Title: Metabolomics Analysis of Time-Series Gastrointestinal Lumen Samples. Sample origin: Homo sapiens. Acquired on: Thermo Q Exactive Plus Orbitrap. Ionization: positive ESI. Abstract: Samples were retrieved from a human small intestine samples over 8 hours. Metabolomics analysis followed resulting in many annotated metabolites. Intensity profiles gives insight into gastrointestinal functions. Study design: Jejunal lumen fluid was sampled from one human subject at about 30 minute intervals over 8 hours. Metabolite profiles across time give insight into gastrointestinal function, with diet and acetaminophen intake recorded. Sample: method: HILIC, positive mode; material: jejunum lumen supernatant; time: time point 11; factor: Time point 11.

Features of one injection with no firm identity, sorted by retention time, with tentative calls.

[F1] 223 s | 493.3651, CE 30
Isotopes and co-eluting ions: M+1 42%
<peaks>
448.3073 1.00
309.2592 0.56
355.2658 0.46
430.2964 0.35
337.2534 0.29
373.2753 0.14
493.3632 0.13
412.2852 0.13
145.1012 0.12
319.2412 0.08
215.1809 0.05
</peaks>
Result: Ion C28H49N2O5+, likely [M+NH4]+ of C28H45NO5; structure open. Confidence 0.81.
Fragment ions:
145.1012: C11H13+
215.1809: C16H23+
373.2753: C24H37O3+
412.2852: C26H38NO3+ (loss of C2H11NO2)
430.2964: C26H40NO4+ (loss of C2H9NO)
448.3073: C26H42NO5+ (loss of C2H7N)
493.3632: precursor

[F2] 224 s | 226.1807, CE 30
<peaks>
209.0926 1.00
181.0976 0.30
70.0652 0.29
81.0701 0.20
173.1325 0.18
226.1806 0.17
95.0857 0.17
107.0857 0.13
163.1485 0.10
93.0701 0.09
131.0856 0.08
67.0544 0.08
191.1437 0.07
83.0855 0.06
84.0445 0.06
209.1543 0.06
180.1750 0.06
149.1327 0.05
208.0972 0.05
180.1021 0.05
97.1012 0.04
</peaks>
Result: Ion formula C13H24NO2+; adduct and structure open. This scan alone may not settle the call. The spectrum may be mixed.

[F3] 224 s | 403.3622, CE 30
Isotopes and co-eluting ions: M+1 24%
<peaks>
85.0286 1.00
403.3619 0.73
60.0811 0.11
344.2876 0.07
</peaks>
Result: Low-mass fragments fit 85.0286 C4H5O2+, 60.0811 C3H10N+.

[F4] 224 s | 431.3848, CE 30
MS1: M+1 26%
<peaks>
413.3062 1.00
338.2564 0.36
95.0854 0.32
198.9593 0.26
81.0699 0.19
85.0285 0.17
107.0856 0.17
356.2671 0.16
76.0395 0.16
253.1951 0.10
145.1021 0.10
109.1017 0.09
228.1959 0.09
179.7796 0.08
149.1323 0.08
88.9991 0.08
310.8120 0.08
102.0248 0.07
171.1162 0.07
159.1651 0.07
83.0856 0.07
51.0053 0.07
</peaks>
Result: Low-mass fragments fit 109.1017 C8H13+, 107.0856 C8H11+, 95.0854 C7H11+, 85.0285 C4H5O2+, 83.0856 C6H11+, 81.0699 C6H9+, 76.0395 C2H6NO2+.

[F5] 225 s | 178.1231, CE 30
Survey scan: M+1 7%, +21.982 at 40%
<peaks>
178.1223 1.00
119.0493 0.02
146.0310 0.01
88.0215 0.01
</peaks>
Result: Ion formula probably C11H16NO+. Confidence 0.75.
Fragment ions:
119.0493: C8H7O+ (loss of C3H9N)
178.1223: precursor

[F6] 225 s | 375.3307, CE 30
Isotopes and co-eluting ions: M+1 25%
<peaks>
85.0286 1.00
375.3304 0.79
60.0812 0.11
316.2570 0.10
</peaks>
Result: Low-mass fragments fit 85.0286 C4H5O2+, 60.0812 C3H10N+.

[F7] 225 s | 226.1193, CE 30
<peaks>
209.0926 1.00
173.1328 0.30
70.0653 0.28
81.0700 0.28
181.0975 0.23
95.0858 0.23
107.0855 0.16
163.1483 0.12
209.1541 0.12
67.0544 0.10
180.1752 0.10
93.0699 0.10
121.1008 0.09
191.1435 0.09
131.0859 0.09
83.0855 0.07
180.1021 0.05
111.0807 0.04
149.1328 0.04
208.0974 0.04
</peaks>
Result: Ion C10H16N3O3+, likely [M+H]+ of C10H15N3O3; structure open. Confidence 0.87. The spectrum may be mixed.
Fragment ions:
67.0544: C5H7+
70.0653: C4H8N+
81.0700: C6H9+
83.0855: C6H11+
93.0699: C7H9+
95.0858: C7H11+
107.0855: C8H11+
111.0807: C7H11O+
121.1008: C9H13+
181.0975: C9H13N2O2+ (loss of CH3NO)
209.0926: C10H13N2O3+ (loss of NH3)
Candidates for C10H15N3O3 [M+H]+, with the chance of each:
5-oxo-N-(pyrrolidine-2-carbonyl)pyrrolidine-2-carboxamide, O=C1CCC(C(=O)NC(=O)C2CCCN2)N1, p=0.09
NC(=O)C1CCCN1C(=O)C1CCC(=O)N1, p=0.05
NC(=O)CCC1NC(=O)C2CCCN2C1=O (in silico), p=0.04
none of these, p=0.82

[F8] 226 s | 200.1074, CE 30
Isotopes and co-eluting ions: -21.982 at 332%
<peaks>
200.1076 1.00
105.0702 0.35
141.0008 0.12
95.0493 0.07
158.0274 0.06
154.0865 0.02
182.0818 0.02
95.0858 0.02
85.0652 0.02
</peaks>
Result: Ion C13H14NO+, likely [M]+ of C13H14NO; structure open. This scan alone may not settle the call. Confidence 0.72.
Fragment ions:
85.0652: C5H9O+
95.0493: C6H7O+
95.0858: C7H11+
105.0702: C8H9+ (loss of C5H5NO)
200.1076: precursor
Candidates, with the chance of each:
4-(2-pyridin-1-ium-1-ylethyl)phenolate, [O-]c1ccc(CC[n+]2ccccc2)cc1 as [M]+, p=0.15
1-phenyl-2-pyridin-1-ium-1-ylethanol, OC(C[n+]1ccccc1)c1ccccc1 as [M]+, p=0.03
none of these, p=0.82

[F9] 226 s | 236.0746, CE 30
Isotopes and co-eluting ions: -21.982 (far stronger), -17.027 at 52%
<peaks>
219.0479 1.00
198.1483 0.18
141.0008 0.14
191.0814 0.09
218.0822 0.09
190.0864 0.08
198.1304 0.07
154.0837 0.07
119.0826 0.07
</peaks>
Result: Likely Diphenylsulfone, O=S(=O)(c1ccccc1)c1ccccc1 or a close isomer (C12H10O2S, [M+NH4]+). Confidence 0.87.
Fragment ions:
141.0008: C6H5O2S+ (loss of C6H9N)
190.0864: C11H12NO2+ (loss of CH2S)
219.0479: C12H11O2S+ (loss of NH3)
Candidates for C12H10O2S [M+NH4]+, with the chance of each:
Diphenylsulfone, O=S(=O)(c1ccccc1)c1ccccc1, p=0.44
none of these, p=0.56

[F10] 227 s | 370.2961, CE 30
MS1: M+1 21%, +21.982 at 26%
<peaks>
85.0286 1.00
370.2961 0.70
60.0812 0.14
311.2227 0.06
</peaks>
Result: Ion C21H40NO4+, likely [M]+ of C21H40NO4; structure open. Confidence 0.89.
Fragment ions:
60.0812: C3H10N+
85.0286: C4H5O2+
311.2227: C18H31O4+ (loss of C3H9N)
370.2961: precursor

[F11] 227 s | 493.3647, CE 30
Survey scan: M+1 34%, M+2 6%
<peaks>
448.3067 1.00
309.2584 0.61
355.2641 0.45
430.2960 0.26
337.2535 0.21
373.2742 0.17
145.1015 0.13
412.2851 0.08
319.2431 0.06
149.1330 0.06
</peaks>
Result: Ion C28H49N2O5+, likely [M+NH4]+ of C28H45NO5; structure open. Confidence 0.81.
Fragment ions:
145.1015: C11H13+
149.1330: C11H17+
373.2742: C24H37O3+
412.2851: C26H38NO3+ (loss of C2H11NO2)
430.2960: C26H40NO4+ (loss of C2H9NO)
448.3067: C26H42NO5+ (loss of C2H7N)

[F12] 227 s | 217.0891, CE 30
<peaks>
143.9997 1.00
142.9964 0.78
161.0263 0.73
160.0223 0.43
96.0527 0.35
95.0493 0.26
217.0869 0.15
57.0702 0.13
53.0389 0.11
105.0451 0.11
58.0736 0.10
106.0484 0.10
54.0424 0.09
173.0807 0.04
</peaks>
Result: Reads as magnesium adduct ion (MgC4H16N3O4Na+). Confidence 0.55.

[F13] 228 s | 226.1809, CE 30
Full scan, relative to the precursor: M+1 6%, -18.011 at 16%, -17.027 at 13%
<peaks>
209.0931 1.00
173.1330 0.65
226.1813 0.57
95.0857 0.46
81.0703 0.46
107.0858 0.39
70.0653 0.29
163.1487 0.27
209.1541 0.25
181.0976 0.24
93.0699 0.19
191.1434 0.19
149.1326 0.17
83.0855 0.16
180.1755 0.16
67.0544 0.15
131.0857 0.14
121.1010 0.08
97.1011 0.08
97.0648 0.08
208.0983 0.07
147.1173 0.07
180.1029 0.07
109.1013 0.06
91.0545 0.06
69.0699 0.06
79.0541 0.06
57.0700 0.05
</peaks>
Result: Ion formula C13H24NO2+; adduct and structure open. Confidence 0.99.
Fragment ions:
57.0700: C4H9+
67.0544: C5H7+
69.0699: C5H9+
70.0653: C4H8N+
79.0541: C6H7+
81.0703: C6H9+
83.0855: C6H11+
91.0545: C7H7+
93.0699: C7H9+
95.0857: C7H11+
97.0648: C6H9O+
97.1011: C7H13+
107.0858: C8H11+
109.1013: C8H13+
121.1010: C9H13+
131.0857: C10H11+ (loss of C3H13NO2)
147.1173: C11H15+ (loss of C2H9NO2)
149.1326: C11H17+ (loss of C2H7NO2)
163.1487: C12H19+ (loss of CH5NO2)
173.1330: C13H17+ (loss of 2 H2O + NH3)
180.1755: C12H22N+ (loss of CH2O2)
191.1434: C13H19O+ (loss of H2O + NH3)
209.1541: C13H21O2+ (loss of NH3)
226.1813: precursor

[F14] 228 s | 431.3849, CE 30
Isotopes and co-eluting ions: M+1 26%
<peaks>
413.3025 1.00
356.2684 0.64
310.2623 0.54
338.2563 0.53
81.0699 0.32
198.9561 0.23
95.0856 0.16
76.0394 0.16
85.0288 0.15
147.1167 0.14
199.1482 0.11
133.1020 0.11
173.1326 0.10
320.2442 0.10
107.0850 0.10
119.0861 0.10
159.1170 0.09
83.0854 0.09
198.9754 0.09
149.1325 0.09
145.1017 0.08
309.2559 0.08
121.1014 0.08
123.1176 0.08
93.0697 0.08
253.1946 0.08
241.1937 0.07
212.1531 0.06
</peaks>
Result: Low-mass fragments fit 173.1326 C13H17+, 159.1170 C12H15+, 149.1325 C11H17+, 147.1167 C11H15+, 145.1017 C11H13+, 133.1020 C10H13+, 123.1176 C9H15+, 121.1014 C9H13+, 119.0861 C9H11+, 95.0856 C7H11+, 93.0697 C7H9+, 85.0288 C4H5O2+, 83.0854 C6H11+, 81.0699 C6H9+, 76.0394 C2H6NO2+.

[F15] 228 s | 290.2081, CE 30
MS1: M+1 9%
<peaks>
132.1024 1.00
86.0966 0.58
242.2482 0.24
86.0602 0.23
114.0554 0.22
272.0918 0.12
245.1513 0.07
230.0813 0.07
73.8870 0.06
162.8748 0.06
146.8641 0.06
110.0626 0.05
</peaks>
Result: Ion formula probably C13H28N3O4+. Confidence 0.73.
Fragment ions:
86.0602: C4H8NO+
86.0966: C5H12N+
114.0554: C5H8NO2+
132.1024: C6H14NO2+

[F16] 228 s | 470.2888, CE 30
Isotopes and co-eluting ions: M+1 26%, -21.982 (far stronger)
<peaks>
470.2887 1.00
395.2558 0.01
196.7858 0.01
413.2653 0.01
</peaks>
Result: Ion formula probably C26H41NNaO5+. This scan alone may not settle the call.

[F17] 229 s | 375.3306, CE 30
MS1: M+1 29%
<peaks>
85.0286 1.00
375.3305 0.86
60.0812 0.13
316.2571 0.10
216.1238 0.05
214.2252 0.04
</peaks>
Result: Low-mass fragments fit 85.0286 C4H5O2+, 60.0812 C3H10N+.

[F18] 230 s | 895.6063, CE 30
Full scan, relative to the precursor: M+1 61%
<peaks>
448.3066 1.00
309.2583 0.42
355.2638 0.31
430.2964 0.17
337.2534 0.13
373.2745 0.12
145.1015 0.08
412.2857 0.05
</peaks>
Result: Ion formula probably C52H83N2O10+. Confidence 0.89.
Fragment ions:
145.1015: C11H13+
309.2583: C23H33+
337.2534: C24H33O+
355.2638: C24H35O2+
373.2745: C24H37O3+
412.2857: C26H38NO3+
430.2964: C26H40NO4+
448.3066: C26H42NO5+

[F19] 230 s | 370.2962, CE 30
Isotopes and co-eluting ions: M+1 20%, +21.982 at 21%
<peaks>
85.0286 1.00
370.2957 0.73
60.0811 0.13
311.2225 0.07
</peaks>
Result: Ion C21H40NO4+, likely [M]+ of C21H40NO4; structure open. Confidence 0.88.
Fragment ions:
60.0811: C3H10N+
85.0286: C4H5O2+
311.2225: C18H31O4+ (loss of C3H9N)
370.2957: precursor
